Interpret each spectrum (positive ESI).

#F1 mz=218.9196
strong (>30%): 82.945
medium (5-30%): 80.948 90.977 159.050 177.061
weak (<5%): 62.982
Best ion formula, uncertain: C3HCl2F3NaO2+. RT 49 s.
Annotated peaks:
  82.945 CHCl2+ loss of C2F3NaO2
Candidates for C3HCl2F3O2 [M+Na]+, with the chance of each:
  dichloromethyl 2,2,2-trifluoroacetate, O=C(OC(Cl)Cl)C(F)(F)F, p=0.36
  other, p=0.64

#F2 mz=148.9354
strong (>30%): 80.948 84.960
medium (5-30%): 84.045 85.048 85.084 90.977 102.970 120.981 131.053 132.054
Reads as inorganic or metal-containing ion. RT 50 s.

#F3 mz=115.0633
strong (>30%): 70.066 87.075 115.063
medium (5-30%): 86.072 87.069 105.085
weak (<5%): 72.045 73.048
Mass differences fit CO to 87.069. By mass alone: 70.066 C4H8N+. RT 54 s.

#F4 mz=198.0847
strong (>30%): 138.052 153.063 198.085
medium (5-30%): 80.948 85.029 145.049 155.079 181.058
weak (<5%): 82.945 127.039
[M+Na]+ of C6H13N3O3, probably Citrulline, NC(=O)NCCCC(N)C(=O)O. Likely class: Carboxylic acids and derivatives. RT 52 s.
Annotated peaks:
  198.085 C6H13N3NaO3+ (precursor)
  181.058 C6H10N2NaO3+ loss of NH3
  155.079 C5H12N2NaO2+ loss of HNCO
  153.063 C5H10N2NaO2+ loss of CH3NO
  138.052 C5H9NNaO2+ loss of CH4N2O
  85.029 C4H5O2+ loss of C2H8N3NaO
Candidates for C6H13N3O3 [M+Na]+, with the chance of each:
  Citrulline, NC(=O)NCCCC(N)C(=O)O, p=0.85
  other, p=0.15

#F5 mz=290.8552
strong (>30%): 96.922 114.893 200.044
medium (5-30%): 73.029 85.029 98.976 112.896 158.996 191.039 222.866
Reads as inorganic or metal-containing ion. A better scan would help confirm this. RT 50 s.

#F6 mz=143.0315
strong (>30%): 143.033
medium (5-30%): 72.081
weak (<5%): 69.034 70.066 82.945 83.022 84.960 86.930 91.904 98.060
Not annotated. RT 51 s.

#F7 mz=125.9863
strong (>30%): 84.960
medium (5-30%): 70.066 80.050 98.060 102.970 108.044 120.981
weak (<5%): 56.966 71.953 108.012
Reads as calcium adduct ion (CaC3H4NO2+). RT 51 s.

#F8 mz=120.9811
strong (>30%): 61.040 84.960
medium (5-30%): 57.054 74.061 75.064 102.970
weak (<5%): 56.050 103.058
Reads as calcium adduct ion (CaCH5O4+). RT 50 s.

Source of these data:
Organism: Homo sapiens
Study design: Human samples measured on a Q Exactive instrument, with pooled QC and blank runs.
Method: Q Exactive
Project: data grenoble-08-06-2020-blabla
Accession: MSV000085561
